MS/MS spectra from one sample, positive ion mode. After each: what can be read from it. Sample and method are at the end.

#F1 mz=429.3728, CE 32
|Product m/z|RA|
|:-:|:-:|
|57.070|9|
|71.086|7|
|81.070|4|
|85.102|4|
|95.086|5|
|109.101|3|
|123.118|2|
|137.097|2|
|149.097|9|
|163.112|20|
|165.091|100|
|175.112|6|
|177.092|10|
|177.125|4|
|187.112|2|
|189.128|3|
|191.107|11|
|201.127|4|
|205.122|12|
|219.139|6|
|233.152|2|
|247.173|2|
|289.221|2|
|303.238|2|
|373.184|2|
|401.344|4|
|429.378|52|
Candidate ion formulas, none certain: C29H49O2+, score 0.88. If C29H49O2+: fragment formulas: 219.139 C14H19O2+, 205.122 C13H17O2+, 191.107 C12H15O2+, 177.092 C11H13O2+, 175.112 C12H15O+, 165.091 C10H13O2+, 163.112 C11H15O+, 149.097 C10H13O+, 95.086 C7H11+, 85.102 C6H13+, 81.070 C6H9+, 71.086 C5H11+, 57.070 C4H9+. tR 1100 s.

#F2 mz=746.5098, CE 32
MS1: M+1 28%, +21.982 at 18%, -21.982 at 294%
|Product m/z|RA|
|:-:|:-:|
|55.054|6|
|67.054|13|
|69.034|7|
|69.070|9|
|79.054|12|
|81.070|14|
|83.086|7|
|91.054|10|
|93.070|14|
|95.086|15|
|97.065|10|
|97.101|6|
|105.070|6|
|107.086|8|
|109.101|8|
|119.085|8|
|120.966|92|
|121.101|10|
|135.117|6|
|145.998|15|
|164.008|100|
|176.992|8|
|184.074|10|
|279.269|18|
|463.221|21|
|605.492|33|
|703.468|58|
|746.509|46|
Tentative composition C41H74NNaO7P+. Class: Glycerophospholipids. Estimated probability 0.86. tR 1105 s.
Assigned peaks: 746.509 = precursor; 703.468 = C39H69NaO7P+ (loss of C2H5N); 463.221 = C23H37NaO6P+; 279.269 = C19H35O+; 176.992 = C3H7NaO5P+; 164.008 = C2H8NNaO4P+; 145.998 = C2H6NNaO3P+; 135.117 = C10H15+; 121.101 = C9H13+; 119.085 = C9H11+; 109.101 = C8H13+; 107.086 = C8H11+; 105.070 = C8H9+; 97.101 = C7H13+; 97.065 = C6H9O+; 95.086 = C7H11+; 93.070 = C7H9+; 91.054 = C7H7+; 83.086 = C6H11+; 81.070 = C6H9+; 79.054 = C6H7+; 69.070 = C5H9+; 69.034 = C4H5O+; 67.054 = C5H7+; 55.054 = C4H7+

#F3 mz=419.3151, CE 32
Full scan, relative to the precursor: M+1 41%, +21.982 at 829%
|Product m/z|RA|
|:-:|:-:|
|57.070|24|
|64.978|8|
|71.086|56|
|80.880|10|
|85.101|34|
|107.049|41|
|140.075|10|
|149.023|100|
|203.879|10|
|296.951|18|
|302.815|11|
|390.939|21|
Candidate ion formulas, none certain: C26H43O4+, score 0.76. If right, neutral C26H42O4, [M+H]+. If C26H43O4+: fragments: 149.023 C8H5O3+, 107.049 C7H7O+, 85.101 C6H13+, 71.086 C5H11+, 57.070 C4H9+. tR 1095 s.

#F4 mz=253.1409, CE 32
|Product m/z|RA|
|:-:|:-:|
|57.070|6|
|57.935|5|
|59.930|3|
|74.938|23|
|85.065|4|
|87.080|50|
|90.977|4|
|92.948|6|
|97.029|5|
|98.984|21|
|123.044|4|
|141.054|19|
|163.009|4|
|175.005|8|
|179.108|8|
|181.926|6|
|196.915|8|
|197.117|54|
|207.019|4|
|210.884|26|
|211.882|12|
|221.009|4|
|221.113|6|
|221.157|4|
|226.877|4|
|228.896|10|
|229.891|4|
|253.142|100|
Tentative composition C12H22NaO4+. This spectrum alone may not be enough to confirm it. Estimated probability 0.71. The spectrum may be mixed. tR 1100 s.
Assigned peaks: 253.142 = precursor; 197.117 = C11H17O3+ (loss of CH5NaO); 141.054 = C7H9O3+ (loss of C5H13NaO); 123.044 = C7H7O2+ (loss of C5H15NaO2); 97.029 = C5H5O2+ (loss of C7H17NaO2); 87.080 = C5H11O+ (loss of C7H11NaO3); 85.065 = C5H9O+ (loss of C7H13NaO3); 57.070 = C4H9+ (loss of C8H13NaO4)

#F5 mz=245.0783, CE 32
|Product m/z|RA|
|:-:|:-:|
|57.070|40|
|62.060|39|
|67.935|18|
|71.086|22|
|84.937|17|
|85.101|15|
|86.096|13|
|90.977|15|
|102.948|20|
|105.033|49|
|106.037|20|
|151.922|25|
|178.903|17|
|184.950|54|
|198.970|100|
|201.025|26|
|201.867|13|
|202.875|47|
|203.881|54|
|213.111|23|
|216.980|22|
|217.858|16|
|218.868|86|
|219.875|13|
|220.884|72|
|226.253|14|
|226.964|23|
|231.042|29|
By mass alone: 86.096 C5H12N+, 85.101 C6H13+, 71.086 C5H11+, 62.060 C2H8NO+, 57.070 C4H9+. The spectrum may be mixed. tR 1096 s.

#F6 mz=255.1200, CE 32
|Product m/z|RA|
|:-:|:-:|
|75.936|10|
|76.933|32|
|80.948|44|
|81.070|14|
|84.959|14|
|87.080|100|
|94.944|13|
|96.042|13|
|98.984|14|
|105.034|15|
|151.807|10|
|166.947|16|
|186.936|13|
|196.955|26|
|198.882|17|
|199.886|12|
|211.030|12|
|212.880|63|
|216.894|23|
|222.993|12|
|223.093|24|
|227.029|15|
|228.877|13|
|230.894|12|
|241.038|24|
By mass alone: 87.080 C5H11O+, 81.070 C6H9+. The spectrum may be mixed. tR 1099 s.

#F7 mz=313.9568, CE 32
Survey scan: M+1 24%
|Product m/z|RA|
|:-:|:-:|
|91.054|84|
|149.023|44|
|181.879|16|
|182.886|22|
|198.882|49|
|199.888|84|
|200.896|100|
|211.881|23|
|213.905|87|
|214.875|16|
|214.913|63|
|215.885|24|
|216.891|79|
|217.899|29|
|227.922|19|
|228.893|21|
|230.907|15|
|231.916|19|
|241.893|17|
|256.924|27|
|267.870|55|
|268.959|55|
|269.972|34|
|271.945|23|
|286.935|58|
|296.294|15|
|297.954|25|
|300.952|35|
Reads as inorganic or metal-containing ion. Estimated probability 0.80. tR 1098 s.

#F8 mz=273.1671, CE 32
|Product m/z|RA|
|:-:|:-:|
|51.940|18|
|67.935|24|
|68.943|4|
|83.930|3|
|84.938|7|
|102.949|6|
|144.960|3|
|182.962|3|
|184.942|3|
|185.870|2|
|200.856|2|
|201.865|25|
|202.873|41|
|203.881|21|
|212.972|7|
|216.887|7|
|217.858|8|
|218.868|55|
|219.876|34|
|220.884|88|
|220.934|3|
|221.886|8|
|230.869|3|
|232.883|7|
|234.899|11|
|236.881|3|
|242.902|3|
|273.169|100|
Reads as inorganic or metal-containing ion. Estimated probability 0.80. The spectrum may be mixed. tR 1096 s.

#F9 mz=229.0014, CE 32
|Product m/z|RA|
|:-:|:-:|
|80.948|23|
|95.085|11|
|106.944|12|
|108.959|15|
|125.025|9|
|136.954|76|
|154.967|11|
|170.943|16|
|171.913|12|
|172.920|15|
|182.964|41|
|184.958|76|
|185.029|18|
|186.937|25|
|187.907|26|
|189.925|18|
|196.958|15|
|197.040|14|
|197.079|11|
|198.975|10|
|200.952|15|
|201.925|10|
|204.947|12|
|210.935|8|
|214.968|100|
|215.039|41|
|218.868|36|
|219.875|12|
Reads as inorganic or metal-containing ion. Estimated probability 0.80. The spectrum may be mixed. tR 1099 s.

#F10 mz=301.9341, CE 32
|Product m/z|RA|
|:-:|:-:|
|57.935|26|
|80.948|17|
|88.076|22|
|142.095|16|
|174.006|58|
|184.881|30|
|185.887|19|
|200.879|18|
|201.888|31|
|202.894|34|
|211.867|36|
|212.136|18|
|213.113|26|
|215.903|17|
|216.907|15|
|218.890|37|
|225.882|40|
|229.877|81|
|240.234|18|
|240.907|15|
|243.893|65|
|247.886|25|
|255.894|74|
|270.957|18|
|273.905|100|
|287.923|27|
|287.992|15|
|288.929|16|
Reads as inorganic or metal-containing ion. Estimated probability 0.80. The spectrum may be mixed. tR 1099 s.

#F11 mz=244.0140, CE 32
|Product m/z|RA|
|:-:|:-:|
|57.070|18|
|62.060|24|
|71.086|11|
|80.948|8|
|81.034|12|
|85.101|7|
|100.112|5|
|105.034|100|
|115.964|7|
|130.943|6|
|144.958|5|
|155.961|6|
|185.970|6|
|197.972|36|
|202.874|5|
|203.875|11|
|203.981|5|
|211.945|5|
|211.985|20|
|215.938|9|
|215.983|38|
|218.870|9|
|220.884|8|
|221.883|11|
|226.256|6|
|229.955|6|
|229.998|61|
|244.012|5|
Candidate ion formulas, none certain: C7H12Cl2NO4+, score 0.22. Mass differences fit C2H4 to 215.983, C2H6O to 197.972. By mass alone: 81.034 C5H5O+, 62.060 C2H8NO+. The spectrum may be mixed. tR 1099 s.

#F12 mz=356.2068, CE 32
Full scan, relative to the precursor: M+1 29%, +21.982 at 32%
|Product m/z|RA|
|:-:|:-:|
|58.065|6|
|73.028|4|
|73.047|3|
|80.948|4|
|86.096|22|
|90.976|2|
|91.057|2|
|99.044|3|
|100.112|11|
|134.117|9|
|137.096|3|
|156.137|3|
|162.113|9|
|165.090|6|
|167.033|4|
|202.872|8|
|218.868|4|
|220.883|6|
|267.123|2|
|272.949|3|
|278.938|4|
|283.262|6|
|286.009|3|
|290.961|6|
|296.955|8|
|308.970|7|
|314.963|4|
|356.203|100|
By mass alone: 137.096 C9H13O+, 100.112 C6H14N+, 99.044 C5H7O2+, 86.096 C5H12N+, 73.028 C3H5O2+, 58.065 C3H8N+. tR 1104 s.

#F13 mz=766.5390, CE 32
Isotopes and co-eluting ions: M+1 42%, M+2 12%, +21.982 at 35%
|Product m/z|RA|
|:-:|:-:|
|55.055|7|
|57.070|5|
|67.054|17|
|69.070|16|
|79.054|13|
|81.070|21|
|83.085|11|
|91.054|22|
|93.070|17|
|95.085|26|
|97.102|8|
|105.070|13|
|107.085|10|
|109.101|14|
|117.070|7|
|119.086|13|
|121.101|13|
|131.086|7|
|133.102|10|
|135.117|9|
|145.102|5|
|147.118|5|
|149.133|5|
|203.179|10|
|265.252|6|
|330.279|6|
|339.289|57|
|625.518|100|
Ion formula C43H77NO8P+; adduct and structure open. Class: Glycerophospholipids. Estimated probability 1.00. tR 1097 s.
Assigned peaks: 339.289 = C21H39O3+; 330.279 = C22H36NO+; 265.252 = C18H33O+; 149.133 = C11H17+; 145.102 = C11H13+; 135.117 = C10H15+; 133.102 = C10H13+; 131.086 = C10H11+; 121.101 = C9H13+; 119.086 = C9H11+; 117.070 = C9H9+; 109.101 = C8H13+; 107.085 = C8H11+; 105.070 = C8H9+; 97.102 = C7H13+; 95.085 = C7H11+; 93.070 = C7H9+; 91.054 = C7H7+; 83.085 = C6H11+; 81.070 = C6H9+; 79.054 = C6H7+; 69.070 = C5H9+; 67.054 = C5H7+; 57.070 = C4H9+; 55.055 = C4H7+

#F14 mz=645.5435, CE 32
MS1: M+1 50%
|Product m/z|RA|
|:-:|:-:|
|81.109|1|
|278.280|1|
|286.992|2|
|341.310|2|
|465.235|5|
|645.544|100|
Ion formula C39H74NaO5+; adduct and structure open. A better scan would help confirm this. tR 1098 s.

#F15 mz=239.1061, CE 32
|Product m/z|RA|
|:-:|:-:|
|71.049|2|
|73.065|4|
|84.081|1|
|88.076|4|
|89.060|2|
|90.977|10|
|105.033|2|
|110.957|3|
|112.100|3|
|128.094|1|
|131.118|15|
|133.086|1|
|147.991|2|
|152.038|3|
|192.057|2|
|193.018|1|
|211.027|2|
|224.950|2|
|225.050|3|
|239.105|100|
[M+H]+ of C8H18N2O4S; best candidate, uncertain: 4-(2-Hydroxyethyl)-1-piperazineethanesulfonic acid, O=S(=O)(O)CCN1CCN(CCO)CC1. This spectrum alone may not be enough to confirm it. Estimated probability 0.58. The spectrum may be mixed. tR 1095 s.
Assigned peaks: 239.105 = precursor; 152.038 = C4H10NO3S+ (loss of C4H9NO); 133.086 = C6H13O3+ (loss of C2H6N2OS); 131.118 = C6H15N2O+ (loss of C2H4O3S); 105.033 = C7H5O+ (loss of CH14N2O3S); 89.060 = C4H9O2+ (loss of C4H10N2O2S); 88.076 = C4H10NO+ (loss of C4H9NO3S); 84.081 = C5H10N+ (loss of C3H9NO4S); 73.065 = C4H9O+ (loss of C4H10N2O3S); 71.049 = C4H7O+ (loss of C4H12N2O3S)
Candidates for C8H18N2O4S [M+H]+, with the chance of each: 4-(2-Hydroxyethyl)-1-piperazineethanesulfonic acid, O=S(=O)(O)CCN1CCN(CCO)CC1 58%; other 42%

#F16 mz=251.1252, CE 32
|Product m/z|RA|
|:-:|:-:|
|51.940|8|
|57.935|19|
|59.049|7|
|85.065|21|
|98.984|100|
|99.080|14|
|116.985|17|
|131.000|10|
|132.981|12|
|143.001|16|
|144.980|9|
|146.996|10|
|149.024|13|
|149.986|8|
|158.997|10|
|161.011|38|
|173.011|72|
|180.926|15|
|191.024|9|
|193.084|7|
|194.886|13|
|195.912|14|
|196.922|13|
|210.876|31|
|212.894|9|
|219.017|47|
By mass alone: 85.065 C5H9O+, 59.049 C3H7O+. The spectrum may be mixed. tR 1096 s.

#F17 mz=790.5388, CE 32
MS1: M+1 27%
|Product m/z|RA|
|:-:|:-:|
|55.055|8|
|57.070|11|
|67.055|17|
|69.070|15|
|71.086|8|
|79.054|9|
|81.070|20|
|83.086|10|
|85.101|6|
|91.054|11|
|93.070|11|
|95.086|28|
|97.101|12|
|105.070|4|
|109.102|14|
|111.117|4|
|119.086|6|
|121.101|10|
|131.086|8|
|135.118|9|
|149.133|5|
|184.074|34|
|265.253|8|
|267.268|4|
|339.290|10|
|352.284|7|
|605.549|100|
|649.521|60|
Tentative composition C45H77NO8P+. Class: Glycerophospholipids. A better scan would help confirm this. Estimated probability 0.84. tR 1094 s.
Assigned peaks: 649.521 = C43H69O4+ (loss of C2H8NO4P); 605.549 = C39H73O4+ (loss of C6H4NO4P); 352.284 = C21H38NO3+; 339.290 = C21H39O3+; 267.268 = C18H35O+; 265.253 = C18H33O+; 184.074 = C5H15NO4P+; 149.133 = C11H17+; 135.118 = C10H15+; 131.086 = C10H11+; 121.101 = C9H13+; 119.086 = C9H11+; 111.117 = C8H15+; 109.102 = C8H13+; 105.070 = C8H9+; 97.101 = C7H13+; 95.086 = C7H11+; 93.070 = C7H9+; 91.054 = C7H7+; 85.101 = C6H13+; 83.086 = C6H11+; 81.070 = C6H9+; 79.054 = C6H7+; 71.086 = C5H11+; 69.070 = C5H9+; 67.055 = C5H7+; 57.070 = C4H9+; 55.055 = C4H7+

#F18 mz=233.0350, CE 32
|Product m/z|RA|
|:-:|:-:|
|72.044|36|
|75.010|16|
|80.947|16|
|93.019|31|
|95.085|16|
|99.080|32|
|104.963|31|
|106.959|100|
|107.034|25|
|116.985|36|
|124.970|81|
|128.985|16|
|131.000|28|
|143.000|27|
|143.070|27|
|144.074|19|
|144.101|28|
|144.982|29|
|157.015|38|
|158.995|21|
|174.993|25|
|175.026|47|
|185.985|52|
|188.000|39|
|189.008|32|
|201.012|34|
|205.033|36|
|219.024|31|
By mass alone: 72.044 C3H6NO+. The spectrum may be mixed. tR 1104 s.

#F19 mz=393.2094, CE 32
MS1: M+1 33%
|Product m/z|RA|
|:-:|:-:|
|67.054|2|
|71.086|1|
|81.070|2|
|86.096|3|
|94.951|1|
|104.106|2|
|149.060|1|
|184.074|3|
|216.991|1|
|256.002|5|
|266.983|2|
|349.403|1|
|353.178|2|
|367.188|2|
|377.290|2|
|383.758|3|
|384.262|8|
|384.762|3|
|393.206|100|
By mass alone: 86.096 C5H12N+, 81.070 C6H9+, 71.086 C5H11+, 67.054 C5H7+. tR 1103 s.

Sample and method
Organism or sample type: Homo sapiens
Instrument: Thermo Q Exactive HF-X Orbitrap
Study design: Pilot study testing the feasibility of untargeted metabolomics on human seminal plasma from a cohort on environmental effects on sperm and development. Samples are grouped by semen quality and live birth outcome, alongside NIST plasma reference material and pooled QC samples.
Sample: clinical group: normal semen quality; birth outcome: Not-live birth; material: seminal plasma; seminal quality: NSQ
Study: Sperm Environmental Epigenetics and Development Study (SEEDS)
